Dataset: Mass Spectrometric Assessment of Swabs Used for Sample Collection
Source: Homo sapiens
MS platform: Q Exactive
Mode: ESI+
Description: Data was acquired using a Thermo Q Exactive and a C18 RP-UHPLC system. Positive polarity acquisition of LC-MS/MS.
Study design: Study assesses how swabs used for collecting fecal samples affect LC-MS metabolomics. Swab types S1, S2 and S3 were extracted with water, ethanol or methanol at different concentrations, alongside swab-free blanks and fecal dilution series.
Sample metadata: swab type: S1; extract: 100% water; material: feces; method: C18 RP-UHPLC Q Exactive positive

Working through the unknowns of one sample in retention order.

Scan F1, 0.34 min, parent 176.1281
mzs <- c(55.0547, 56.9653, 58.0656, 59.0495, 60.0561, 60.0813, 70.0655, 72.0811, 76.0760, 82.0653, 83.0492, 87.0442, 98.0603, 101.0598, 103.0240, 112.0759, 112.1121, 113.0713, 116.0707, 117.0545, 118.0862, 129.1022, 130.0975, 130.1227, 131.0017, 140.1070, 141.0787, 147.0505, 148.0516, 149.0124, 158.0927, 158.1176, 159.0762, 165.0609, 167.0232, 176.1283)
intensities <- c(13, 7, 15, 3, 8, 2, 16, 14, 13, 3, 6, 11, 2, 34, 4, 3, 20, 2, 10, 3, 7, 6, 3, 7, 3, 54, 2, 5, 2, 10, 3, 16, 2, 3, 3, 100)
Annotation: Tentatively 5-(2-hydroxypropylamino)pentanoic acid, CC(O)CNCCCCC(=O)O (C8H17NO3, [M+H]+). Confidence 0.60.
Fragment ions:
m/z 55.0547 C4H7+
m/z 58.0656 C3H8N+
m/z 59.0495 C3H7O+
m/z 60.0813 C3H10N+
m/z 70.0655 C4H8N+
m/z 72.0811 C4H10N+
m/z 76.0760 C3H10NO+
m/z 82.0653 C5H8N+ (loss of C3H10O3)
m/z 83.0492 C5H7O+ (loss of C3H11NO2)
m/z 87.0442 C4H7O2+ (loss of C4H11NO)
m/z 98.0603 C5H8NO+ (loss of C3H10O2)
m/z 101.0598 C5H9O2+ (loss of C3H9NO)
m/z 112.0759 C6H10NO+ (loss of C2H8O2)
m/z 112.1121 C7H14N+ (loss of CH2O2 + H2O)
m/z 116.0707 C5H10NO2+ (loss of C3H8O)
m/z 117.0545 C5H9O3+ (loss of C3H9N)
m/z 118.0862 C5H12NO2+ (loss of C3H6O)
m/z 130.1227 C7H16NO+ (loss of CH2O2)
m/z 140.1070 C8H14NO+ (loss of 2 H2O)
m/z 158.1176 C8H16NO2+ (loss of H2O)
m/z 176.1283 precursor
Chance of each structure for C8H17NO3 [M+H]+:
5-(2-hydroxypropylamino)pentanoic acid, CC(O)CNCCCCC(=O)O, p=0.60
5-(3-hydroxypropylamino)pentanoic acid, O=C(O)CCCCNCCCO, p=0.09
other, p=0.31

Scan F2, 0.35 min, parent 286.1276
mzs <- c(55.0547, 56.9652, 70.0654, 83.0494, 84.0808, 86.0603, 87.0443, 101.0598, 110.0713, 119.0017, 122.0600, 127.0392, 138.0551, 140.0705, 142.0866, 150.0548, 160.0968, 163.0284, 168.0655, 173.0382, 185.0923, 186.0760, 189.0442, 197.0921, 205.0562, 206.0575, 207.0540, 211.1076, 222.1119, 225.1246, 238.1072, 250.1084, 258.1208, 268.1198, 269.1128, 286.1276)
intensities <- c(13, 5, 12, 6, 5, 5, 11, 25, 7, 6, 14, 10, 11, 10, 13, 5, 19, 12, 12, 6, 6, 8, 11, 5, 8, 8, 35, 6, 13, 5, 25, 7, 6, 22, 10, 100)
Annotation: Ion formula probably C13H20NO6+. A better scan would help confirm this. Confidence 0.76.
Fragment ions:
m/z 55.0547 C4H7+
m/z 70.0654 C4H8N+
m/z 83.0494 C5H7O+
m/z 84.0808 C5H10N+
m/z 86.0603 C4H8NO+
m/z 87.0443 C4H7O2+
m/z 101.0598 C5H9O2+
m/z 122.0600 C7H8NO+
m/z 127.0392 C6H7O3+
m/z 138.0551 C7H8NO2+
m/z 140.0705 C7H10NO2+
m/z 142.0866 C7H12NO2+
m/z 150.0548 C8H8NO2+
m/z 160.0968 C7H14NO3+
m/z 168.0655 C8H10NO3+
m/z 186.0760 C8H12NO4+
m/z 206.0575 C11H10O4+•
m/z 222.1119 C12H16NO3+ (loss of CH2O2 + H2O)
m/z 238.1072 C12H16NO4+ (loss of CH4O2)
m/z 250.1084 C13H16NO4+ (loss of 2 H2O)
m/z 286.1276 precursor

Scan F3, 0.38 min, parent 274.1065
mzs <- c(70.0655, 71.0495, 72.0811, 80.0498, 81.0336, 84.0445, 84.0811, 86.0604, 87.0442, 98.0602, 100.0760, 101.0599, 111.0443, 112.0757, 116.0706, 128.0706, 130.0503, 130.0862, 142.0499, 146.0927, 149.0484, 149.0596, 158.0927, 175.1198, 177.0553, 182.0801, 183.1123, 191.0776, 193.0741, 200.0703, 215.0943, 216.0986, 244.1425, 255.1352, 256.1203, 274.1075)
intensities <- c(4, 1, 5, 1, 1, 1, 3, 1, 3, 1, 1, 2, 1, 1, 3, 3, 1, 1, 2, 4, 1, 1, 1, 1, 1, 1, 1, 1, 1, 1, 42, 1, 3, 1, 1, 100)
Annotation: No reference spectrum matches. Ranked ion formulas (unconfirmed): C15H16NO4+ 0.34. Small ions: 146.0927 C5H12N3O2+, 142.0499 C6H8NO3+, 128.0706 C6H10NO2+, 116.0706 C5H10NO2+, 87.0442 C4H7O2+, 84.0811 C5H10N+, 72.0811 C4H10N+, 70.0655 C4H8N+.

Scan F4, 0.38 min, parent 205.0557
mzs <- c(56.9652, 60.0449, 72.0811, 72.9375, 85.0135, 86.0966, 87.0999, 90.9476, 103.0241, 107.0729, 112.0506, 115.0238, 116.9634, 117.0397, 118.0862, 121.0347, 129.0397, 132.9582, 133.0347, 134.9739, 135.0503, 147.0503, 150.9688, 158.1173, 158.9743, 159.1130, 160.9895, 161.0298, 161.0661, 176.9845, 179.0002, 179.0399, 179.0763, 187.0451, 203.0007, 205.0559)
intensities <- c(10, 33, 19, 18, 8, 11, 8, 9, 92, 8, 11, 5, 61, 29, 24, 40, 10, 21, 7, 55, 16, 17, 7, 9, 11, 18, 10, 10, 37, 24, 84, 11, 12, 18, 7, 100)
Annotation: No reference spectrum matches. No formula scored well. Mass differences fit H2O to 187.0451, CO2 to 161.0661.

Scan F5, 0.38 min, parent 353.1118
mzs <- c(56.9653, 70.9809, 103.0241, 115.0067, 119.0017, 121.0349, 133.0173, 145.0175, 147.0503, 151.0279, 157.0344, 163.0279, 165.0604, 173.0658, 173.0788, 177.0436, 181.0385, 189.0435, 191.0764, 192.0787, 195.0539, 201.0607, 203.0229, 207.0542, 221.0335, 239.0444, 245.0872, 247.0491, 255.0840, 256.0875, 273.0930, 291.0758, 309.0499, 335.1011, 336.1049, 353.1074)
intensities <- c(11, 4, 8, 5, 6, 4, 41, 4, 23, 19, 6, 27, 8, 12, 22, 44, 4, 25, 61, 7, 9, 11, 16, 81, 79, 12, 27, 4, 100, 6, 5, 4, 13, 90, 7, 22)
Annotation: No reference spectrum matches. No formula scored well. Mass differences fit H2O to 335.1011, C6H10O4 to 207.0542.

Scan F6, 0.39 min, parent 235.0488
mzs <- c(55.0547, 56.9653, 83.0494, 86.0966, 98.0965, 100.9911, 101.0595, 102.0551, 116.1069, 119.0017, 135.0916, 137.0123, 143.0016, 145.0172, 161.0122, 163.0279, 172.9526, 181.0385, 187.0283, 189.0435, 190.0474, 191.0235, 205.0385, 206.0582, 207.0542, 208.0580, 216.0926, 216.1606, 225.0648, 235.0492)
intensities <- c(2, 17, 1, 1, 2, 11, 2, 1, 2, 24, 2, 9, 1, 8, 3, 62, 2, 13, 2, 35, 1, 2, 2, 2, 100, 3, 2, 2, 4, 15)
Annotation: Likely metal adduct ion. Confidence 0.90.

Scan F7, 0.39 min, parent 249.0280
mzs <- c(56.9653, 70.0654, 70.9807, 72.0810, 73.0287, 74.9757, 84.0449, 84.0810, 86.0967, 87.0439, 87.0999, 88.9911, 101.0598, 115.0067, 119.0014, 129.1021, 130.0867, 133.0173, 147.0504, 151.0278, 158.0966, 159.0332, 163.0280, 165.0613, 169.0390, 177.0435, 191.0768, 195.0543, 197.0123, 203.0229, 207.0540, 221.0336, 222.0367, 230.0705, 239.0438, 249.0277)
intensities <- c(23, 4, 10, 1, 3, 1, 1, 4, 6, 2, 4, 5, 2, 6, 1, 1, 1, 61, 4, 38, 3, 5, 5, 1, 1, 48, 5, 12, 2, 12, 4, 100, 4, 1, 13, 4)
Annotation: Reads as calcium adduct ion (CaC7H13O7+). Confidence 0.90.

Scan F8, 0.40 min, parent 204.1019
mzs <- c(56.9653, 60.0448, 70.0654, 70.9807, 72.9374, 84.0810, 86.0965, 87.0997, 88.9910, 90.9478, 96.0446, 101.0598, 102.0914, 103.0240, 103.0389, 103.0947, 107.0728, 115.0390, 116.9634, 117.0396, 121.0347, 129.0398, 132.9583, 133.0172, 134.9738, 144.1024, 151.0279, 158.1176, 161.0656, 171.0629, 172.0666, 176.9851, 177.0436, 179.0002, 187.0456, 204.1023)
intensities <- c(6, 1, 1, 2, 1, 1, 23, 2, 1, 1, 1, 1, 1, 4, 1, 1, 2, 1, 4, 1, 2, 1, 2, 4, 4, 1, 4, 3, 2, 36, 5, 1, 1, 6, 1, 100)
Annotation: Ion formula probably C12H14NO2+. This ion alone may not settle the call.

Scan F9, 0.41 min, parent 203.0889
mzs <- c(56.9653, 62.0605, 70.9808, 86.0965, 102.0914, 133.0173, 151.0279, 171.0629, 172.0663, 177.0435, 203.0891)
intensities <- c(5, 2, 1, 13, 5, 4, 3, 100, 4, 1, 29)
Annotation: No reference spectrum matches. No formula scored well. Mass differences fit CH4O to 171.0629.

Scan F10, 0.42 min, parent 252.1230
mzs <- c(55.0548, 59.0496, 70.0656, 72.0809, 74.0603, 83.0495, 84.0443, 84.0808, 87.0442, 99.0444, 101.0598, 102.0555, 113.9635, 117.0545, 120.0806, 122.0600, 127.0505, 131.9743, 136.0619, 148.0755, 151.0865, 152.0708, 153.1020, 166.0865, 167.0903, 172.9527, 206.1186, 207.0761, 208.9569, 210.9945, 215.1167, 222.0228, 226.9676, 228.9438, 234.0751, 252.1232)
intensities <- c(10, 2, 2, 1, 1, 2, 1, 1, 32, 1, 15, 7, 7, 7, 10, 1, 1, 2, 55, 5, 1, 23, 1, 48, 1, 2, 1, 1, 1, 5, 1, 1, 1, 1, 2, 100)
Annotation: Composition C13H18NO4+; not identified further. Confidence 0.98.
Fragment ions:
m/z 55.0548 C4H7+
m/z 87.0442 C4H7O2+
m/z 101.0598 C5H9O2+
m/z 102.0555 C4H8NO2+
m/z 117.0545 C5H9O3+
m/z 120.0806 C8H10N+
m/z 148.0755 C9H10NO+
m/z 152.0708 C8H10NO2+
m/z 166.0865 C9H12NO2+ (loss of C4H6O2)
m/z 252.1232 precursor

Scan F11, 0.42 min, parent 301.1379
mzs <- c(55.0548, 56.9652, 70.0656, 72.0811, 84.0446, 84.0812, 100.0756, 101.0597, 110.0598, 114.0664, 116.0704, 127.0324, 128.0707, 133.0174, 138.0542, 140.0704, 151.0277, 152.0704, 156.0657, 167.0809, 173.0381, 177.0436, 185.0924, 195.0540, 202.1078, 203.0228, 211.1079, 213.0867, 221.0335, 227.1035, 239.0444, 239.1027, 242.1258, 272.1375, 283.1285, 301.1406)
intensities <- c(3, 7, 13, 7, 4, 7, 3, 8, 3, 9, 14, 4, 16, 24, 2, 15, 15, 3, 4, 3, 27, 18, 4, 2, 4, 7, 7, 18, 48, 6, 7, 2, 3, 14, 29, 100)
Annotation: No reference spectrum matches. No formula scored well. Mass differences fit H2O to 283.1285. Small ions: 156.0657 C7H10NO3+, 152.0704 C8H10NO2+, 140.0704 C7H10NO2+, 128.0707 C6H10NO2+, 116.0704 C5H10NO2+, 114.0664 C4H8N3O+, 110.0598 C6H8NO+, 101.0597 C5H9O2+, 100.0756 C5H10NO+, 84.0812 C5H10N+, 84.0446 C4H6NO+, 72.0811 C4H10N+, 70.0656 C4H8N+, 55.0548 C4H7+.

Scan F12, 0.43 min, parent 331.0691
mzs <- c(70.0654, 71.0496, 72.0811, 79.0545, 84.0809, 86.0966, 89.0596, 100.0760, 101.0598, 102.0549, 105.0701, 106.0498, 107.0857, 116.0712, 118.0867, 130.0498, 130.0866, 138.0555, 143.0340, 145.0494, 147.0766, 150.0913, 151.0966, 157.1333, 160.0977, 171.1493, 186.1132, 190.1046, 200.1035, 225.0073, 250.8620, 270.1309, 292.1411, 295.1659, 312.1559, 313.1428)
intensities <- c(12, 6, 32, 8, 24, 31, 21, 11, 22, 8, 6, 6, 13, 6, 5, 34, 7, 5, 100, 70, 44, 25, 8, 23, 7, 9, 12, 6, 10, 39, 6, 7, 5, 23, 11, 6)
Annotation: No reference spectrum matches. Ranked ion formulas (unconfirmed): C12H16N2O7P+ 0.31; C13H16ClN2O6+ 0.08. Small ions: 150.0913 C9H12NO+, 147.0766 C5H11N2O3+, 145.0494 C6H9O4+, 143.0340 C6H7O4+, 138.0555 C7H8NO2+, 130.0866 C6H12NO2+, 130.0498 C5H8NO3+, 118.0867 C5H12NO2+, 107.0857 C8H11+, 106.0498 C3H8NO3+, 105.0701 C8H9+, 102.0549 C4H8NO2+, 101.0598 C5H9O2+, 100.0760 C5H10NO+, 89.0596 C4H9O2+, 86.0966 C5H12N+, 84.0809 C5H10N+, 79.0545 C6H7+, 72.0811 C4H10N+, 71.0496 C4H7O+, 70.0654 C4H8N+.

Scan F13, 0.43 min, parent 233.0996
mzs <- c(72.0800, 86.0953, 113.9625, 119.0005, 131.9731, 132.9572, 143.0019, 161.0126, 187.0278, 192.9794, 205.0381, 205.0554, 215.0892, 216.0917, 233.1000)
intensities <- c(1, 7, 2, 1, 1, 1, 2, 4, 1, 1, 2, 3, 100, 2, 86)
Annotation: Ion formula probably C8H18NaO6+. A better scan would help confirm this. Confidence 0.76.
Fragment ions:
m/z 215.0892 C8H16NaO5+ (loss of H2O)
m/z 233.1000 precursor

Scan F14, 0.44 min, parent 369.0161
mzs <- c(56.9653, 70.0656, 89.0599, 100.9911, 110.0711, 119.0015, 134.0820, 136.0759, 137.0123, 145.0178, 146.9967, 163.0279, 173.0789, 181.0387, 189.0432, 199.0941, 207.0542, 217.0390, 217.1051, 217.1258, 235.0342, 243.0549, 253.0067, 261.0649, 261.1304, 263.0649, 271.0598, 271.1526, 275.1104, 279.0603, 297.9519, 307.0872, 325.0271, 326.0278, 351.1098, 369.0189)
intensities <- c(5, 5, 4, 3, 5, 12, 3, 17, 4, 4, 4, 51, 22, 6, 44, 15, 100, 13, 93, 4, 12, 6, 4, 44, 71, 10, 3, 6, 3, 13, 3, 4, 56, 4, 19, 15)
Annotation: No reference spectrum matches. No formula scored well. Mass differences fit CO2 to 325.0271. Small ions: 136.0759 C8H10NO+, 110.0711 C5H8N3+.

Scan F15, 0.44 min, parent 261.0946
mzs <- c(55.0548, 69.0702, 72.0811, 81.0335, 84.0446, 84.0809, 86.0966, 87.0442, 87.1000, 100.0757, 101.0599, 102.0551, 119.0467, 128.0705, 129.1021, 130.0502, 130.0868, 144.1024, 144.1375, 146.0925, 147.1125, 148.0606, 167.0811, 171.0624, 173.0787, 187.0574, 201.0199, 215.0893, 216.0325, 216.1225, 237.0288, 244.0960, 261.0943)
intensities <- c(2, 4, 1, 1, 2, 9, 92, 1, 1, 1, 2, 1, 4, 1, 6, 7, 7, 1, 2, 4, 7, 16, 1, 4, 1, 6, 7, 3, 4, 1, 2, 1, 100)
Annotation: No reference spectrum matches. No formula scored well. Small ions: 130.0868 C6H12NO2+, 130.0502 C5H8NO3+, 129.1021 C6H13N2O+, 86.0966 C5H12N+, 84.0809 C5H10N+.
